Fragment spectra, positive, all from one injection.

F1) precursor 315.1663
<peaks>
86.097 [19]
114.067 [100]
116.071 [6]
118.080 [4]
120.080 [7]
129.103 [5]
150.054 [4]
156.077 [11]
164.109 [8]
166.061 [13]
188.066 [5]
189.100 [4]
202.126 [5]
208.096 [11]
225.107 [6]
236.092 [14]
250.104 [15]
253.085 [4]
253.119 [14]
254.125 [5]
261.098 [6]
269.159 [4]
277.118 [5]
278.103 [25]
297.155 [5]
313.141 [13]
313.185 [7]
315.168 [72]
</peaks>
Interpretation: Candidate ion formulas, none certain: C13H23N4O5+, score 0.21. By mass alone: 156.077 C6H10N3O2+, 116.071 C5H10NO2+. RT = 124 s

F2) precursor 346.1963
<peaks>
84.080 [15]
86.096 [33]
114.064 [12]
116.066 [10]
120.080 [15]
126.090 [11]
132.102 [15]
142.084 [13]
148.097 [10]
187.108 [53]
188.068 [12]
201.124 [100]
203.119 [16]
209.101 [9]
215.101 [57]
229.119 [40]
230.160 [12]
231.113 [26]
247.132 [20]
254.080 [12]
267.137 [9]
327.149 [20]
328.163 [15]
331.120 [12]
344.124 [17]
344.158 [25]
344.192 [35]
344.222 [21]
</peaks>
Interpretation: Tentative composition C15H28N3O6+. Confidence 0.58. RT = 124 s.
Peak formulas, by exact mass: 86.096 = C5H12N+; 120.080 = C8H10N+; 132.102 = C6H14NO2+; 148.097 = C6H14NO3+ (loss of C9H14N2O3); 187.108 = C8H15N2O3+ (loss of C7H13NO3); 201.124 = C9H17N2O3+ (loss of C6H11NO3); 229.119 = C10H17N2O4+ (loss of C5H11NO2); 231.113 = C13H15N2O2+ (loss of C2H13NO4); 247.132 = C13H17N3O2+•; 328.163 = C15H24N2O6+•
Chance of each structure for C15H27N3O6 [M+H]+: Val-Asp-Leu, CC(C)CC(NC(=O)C(CC(=O)O)NC(=O)C(N)C(C)C)C(=O)O: 14%; Leu-Asp-Val, CC(C)CC(N)C(=O)NC(CC(=O)O)C(=O)NC(C(=O)O)C(C)C: 8%; Val-Asp-Ile, CCC(C)C(NC(=O)C(CC(=O)O)NC(=O)C(N)C(C)C)C(=O)O: 7%; Ile-Asp-Val, CCC(C)C(N)C(=O)NC(CC(=O)O)C(=O)NC(C(=O)O)C(C)C: 5%; something else: 66%

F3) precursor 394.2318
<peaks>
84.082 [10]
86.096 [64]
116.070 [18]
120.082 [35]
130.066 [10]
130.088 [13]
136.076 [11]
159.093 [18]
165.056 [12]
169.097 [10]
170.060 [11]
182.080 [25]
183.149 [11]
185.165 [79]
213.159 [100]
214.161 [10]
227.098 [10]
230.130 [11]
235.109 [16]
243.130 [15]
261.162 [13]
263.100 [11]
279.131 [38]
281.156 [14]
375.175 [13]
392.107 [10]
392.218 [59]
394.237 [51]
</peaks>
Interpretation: By mass alone: 169.097 C8H13N2O2+, 136.076 C8H10NO+, 120.082 C8H10N+, 116.070 C5H10NO2+, 86.096 C5H12N+. Often a marker: 120.082 (phenylalanine immonium), 86.096 (leucine or isoleucine immonium); isomers are possible. RT = 124 s

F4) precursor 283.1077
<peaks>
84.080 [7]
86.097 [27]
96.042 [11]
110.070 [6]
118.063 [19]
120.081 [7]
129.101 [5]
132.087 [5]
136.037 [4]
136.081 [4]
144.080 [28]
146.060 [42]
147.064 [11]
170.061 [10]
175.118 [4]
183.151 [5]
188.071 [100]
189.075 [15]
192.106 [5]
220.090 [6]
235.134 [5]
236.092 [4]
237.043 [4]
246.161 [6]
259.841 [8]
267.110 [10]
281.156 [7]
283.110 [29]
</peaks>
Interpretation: C16H15N2O3+; most likely C16H14N2O3 as [M+H]+. No structure assigned. This scan alone may not settle the call. Confidence 0.87. RT = 125 s.
Peak formulas, by exact mass: 120.081 = C8H10N+ (loss of C8H5NO3); 144.080 = C10H10N+ (loss of C6H5NO3); 146.060 = C9H8NO+ (loss of C7H7NO2); 170.061 = C11H8NO+ (loss of C5H7NO2); 188.071 = C11H10NO2+ (loss of C5H5NO); 283.110 = C16H15N2O3+ (precursor)

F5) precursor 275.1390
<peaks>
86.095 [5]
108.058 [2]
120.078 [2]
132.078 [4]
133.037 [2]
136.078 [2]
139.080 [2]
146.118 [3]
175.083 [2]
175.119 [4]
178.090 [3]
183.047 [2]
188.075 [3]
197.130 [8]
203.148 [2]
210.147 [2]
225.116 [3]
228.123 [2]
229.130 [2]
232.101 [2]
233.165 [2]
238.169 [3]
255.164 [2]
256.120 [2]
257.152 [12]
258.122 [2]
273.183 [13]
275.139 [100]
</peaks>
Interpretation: Tentative composition C15H19N2O3+. This spectrum alone may not be enough to confirm it. RT = 126 s

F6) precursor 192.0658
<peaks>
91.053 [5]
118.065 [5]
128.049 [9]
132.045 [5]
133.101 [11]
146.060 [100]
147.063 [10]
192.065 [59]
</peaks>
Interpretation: C10H10NO3+; most likely C10H9NO3 as [M+H]+. No structure assigned. This scan alone may not settle the call. Confidence 0.93. RT = 127 s.
Peak formulas, by exact mass: 118.065 = C8H8N+ (loss of C2H2O3); 128.049 = C9H6N+ (loss of CH2O2 + H2O); 146.060 = C9H8NO+ (loss of CH2O2); 192.065 = C10H10NO3+ (precursor)
Chance of each structure for C10H9NO3 [M+H]+: (2-oxo-2,3-dihydro-1H-indol-3-yl)acetic acid, O=C(O)CC1C(O)=Nc2ccccc21: 35%; something else: 65%

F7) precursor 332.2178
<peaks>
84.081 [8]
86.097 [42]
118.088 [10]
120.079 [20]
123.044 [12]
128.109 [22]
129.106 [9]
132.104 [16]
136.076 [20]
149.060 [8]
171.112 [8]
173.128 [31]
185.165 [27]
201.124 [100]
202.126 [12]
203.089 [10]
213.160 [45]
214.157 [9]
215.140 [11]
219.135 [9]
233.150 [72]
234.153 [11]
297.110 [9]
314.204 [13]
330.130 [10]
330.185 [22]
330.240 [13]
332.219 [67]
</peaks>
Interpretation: C15H30N3O5+; most likely C15H29N3O5 as [M+H]+. No structure assigned. This scan alone may not settle the call. Confidence 0.93. RT = 127 s.
Peak formulas, by exact mass: 84.081 = C5H10N+; 86.097 = C5H12N+; 123.044 = C7H7O2+; 136.076 = C8H10NO+ (loss of C7H20N2O4); 149.060 = C9H9O2+ (loss of C6H21N3O3); 171.112 = C8H15N2O2+ (loss of C7H15NO3); 173.128 = C8H17N2O2+ (loss of C7H13NO3); 185.165 = C10H21N2O+ (loss of C5H9NO4); 201.124 = C9H17N2O3+ (loss of C6H13NO2); 213.160 = C11H21N2O2+ (loss of C4H9NO3); 219.135 = C9H19N2O4+ (loss of C6H11NO); 233.150 = C10H21N2O4+ (loss of C5H9NO); 332.219 = C15H30N3O5+ (precursor)

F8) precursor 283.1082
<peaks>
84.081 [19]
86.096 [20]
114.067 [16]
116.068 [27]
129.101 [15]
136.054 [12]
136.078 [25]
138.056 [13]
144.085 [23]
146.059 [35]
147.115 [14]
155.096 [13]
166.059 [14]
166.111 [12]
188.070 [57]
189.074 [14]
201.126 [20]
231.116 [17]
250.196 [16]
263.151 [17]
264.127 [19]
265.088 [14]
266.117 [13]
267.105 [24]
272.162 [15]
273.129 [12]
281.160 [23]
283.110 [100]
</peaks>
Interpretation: By mass alone: 86.096 C5H12N+, 84.081 C5H10N+. Often a marker: 86.096 (leucine or isoleucine immonium), 84.081 (lysine or pipecolate immonium); isomers are possible. RT = 127 s

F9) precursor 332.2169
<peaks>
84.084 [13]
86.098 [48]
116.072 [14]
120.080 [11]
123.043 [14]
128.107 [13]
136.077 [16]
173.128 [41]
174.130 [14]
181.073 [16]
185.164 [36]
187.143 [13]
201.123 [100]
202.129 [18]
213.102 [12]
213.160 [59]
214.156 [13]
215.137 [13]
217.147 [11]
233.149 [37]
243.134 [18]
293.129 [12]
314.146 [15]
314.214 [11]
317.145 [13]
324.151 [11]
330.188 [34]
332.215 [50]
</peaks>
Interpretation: C15H30N3O5+; most likely C15H29N3O5 as [M+H]+. No structure assigned. This scan alone may not settle the call. Confidence 0.88. RT = 129 s.
Peak formulas, by exact mass: 120.080 = C8H10N+; 123.043 = C7H7O2+; 128.107 = C7H14NO+; 173.128 = C8H17N2O2+ (loss of C7H13NO3); 181.073 = C9H11NO3+•; 185.164 = C10H21N2O+ (loss of C5H9NO4); 187.143 = C9H19N2O2+ (loss of C6H11NO3); 201.123 = C9H17N2O3+ (loss of C6H13NO2); 213.160 = C11H21N2O2+ (loss of C4H9NO3); 214.156 = C10H20N3O2+ (loss of C5H10O3); 217.147 = C14H19NO+•; 233.149 = C10H21N2O4+ (loss of C5H9NO); 243.134 = C11H19N2O4+ (loss of C4H11NO); 332.215 = C15H30N3O5+ (precursor)

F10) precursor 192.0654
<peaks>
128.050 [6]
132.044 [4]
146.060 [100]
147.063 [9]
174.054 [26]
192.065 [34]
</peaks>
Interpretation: Likely (2-oxo-2,3-dihydro-1H-indol-3-yl)acetic acid, O=C(O)CC1C(O)=Nc2ccccc21 (C10H9NO3, [M+H]+). Class: Indoles and derivatives. Confidence 0.78. RT = 130 s.
Peak formulas, by exact mass: 128.050 = C9H6N+ (loss of CH2O2 + H2O); 132.044 = C8H6NO+ from *C1C(O)=Nc2ccccc21; 146.060 = C9H8NO+ (loss of CH2O2); 174.054 = C10H8NO2+ (loss of H2O); 192.065 = C10H10NO3+ (precursor)
Chance of each structure for C10H9NO3 [M+H]+: (2-oxo-2,3-dihydro-1H-indol-3-yl)acetic acid, O=C(O)CC1C(O)=Nc2ccccc21: 78%; 4-hydroxy-1,2-dihydroquinoline-2-carboxylic acid, O=C(O)C1C=C(O)c2ccccc2N1: 3%; something else: 19%

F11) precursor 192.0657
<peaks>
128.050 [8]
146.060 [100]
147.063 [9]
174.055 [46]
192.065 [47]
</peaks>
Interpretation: Likely (2-oxo-2,3-dihydro-1H-indol-3-yl)acetic acid, O=C(O)CC1C(O)=Nc2ccccc21 (C10H9NO3, [M+H]+). Confidence 0.78. RT = 133 s.
Peak formulas, by exact mass: 128.050 = C9H6N+ (loss of CH2O2 + H2O); 146.060 = C9H8NO+ (loss of CH2O2); 174.055 = C10H8NO2+ (loss of H2O); 192.065 = C10H10NO3+ (precursor)
Chance of each structure for C10H9NO3 [M+H]+: (2-oxo-2,3-dihydro-1H-indol-3-yl)acetic acid, O=C(O)CC1C(O)=Nc2ccccc21: 78%; 4-hydroxy-1,2-dihydroquinoline-2-carboxylic acid, O=C(O)C1C=C(O)c2ccccc2N1: 3%; something else: 19%

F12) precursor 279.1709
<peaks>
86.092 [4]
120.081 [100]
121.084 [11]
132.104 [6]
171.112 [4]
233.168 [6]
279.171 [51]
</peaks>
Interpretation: [M+H]+ of C15H22N2O3; a weak lead is H-Ile-Phe, CCC(C)C(N)C(=O)NC(Cc1ccccc1)C(=O)O or something close to it. Class: Carboxylic acids and derivatives. This scan alone may not settle the call. Confidence 0.69. RT = 133 s.
Peak formulas, by exact mass: 120.081 = C8H10N+ (loss of C7H13NO3); 171.112 = C8H15N2O2+ (loss of C7H8O); 279.171 = C15H23N2O3+ (precursor)
Chance of each structure for C15H22N2O3 [M+H]+: H-Ile-Phe, CCC(C)C(N)C(=O)NC(Cc1ccccc1)C(=O)O: 26%; H-Leu-Phe-OH, CC(C)CC(N)C(=O)NC(Cc1ccccc1)C(=O)O: 16%; something else: 58%

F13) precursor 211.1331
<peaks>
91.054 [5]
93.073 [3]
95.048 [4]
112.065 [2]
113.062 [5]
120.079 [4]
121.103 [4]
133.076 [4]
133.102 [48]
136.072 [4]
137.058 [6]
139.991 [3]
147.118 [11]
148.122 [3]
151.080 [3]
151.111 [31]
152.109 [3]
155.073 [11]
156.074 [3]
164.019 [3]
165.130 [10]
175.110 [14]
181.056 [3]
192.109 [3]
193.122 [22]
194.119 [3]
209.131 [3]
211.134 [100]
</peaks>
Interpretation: Composition C12H19O3+; not identified further. This scan alone may not settle the call. Confidence 0.98. RT = 134 s.
Peak formulas, by exact mass: 91.054 = C7H7+ (loss of C5H12O3); 133.102 = C10H13+ (loss of C2H6O3); 151.111 = C10H15O+ (loss of C2H4O2); 193.122 = C12H17O2+ (loss of H2O); 211.134 = C12H19O3+ (precursor)

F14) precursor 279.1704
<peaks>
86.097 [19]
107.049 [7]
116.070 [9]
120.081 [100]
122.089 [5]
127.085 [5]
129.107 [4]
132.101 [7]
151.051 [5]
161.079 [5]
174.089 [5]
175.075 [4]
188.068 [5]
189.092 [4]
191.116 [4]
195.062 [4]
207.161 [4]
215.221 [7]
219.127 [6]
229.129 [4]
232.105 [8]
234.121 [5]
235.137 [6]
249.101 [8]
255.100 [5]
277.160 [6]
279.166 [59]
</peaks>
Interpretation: Candidate ion formulas, none certain: C15H23N2O3+, score 0.39. By mass alone: 120.081 C8H10N+, 116.070 C5H10NO2+, 86.097 C5H12N+. Often a marker: 120.081 (phenylalanine immonium), 86.097 (leucine or isoleucine immonium); isomers are possible. RT = 134 s

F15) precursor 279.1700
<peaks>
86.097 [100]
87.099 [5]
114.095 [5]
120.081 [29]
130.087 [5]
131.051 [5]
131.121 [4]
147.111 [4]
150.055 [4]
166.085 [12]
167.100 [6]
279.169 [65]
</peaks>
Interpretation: [M+H]+ of C15H22N2O3; a weak lead is H-Ile-Phe, CCC(C)C(N)C(=O)NC(Cc1ccccc1)C(=O)O or something close to it. Class: Carboxylic acids and derivatives. Confidence 0.70. RT = 136 s.
Peak formulas, by exact mass: 86.097 = C5H12N+ (loss of C10H11NO3); 120.081 = C8H10N+ (loss of C7H13NO3); 130.087 = C6H12NO2+ (loss of C9H11NO); 150.055 = C8H8NO2+ (loss of C7H15NO); 279.169 = C15H23N2O3+ (precursor)
Chance of each structure for C15H22N2O3 [M+H]+: H-Ile-Phe, CCC(C)C(N)C(=O)NC(Cc1ccccc1)C(=O)O: 33%; H-Leu-Phe-OH, CC(C)CC(N)C(=O)NC(Cc1ccccc1)C(=O)O: 22%; something else: 45%

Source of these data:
MS platform: maXis
Study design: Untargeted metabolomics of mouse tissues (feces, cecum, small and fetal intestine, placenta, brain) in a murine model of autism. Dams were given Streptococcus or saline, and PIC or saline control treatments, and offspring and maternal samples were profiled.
Run type: pooled QC
Data set: CalTech murine model autism study
Keywords: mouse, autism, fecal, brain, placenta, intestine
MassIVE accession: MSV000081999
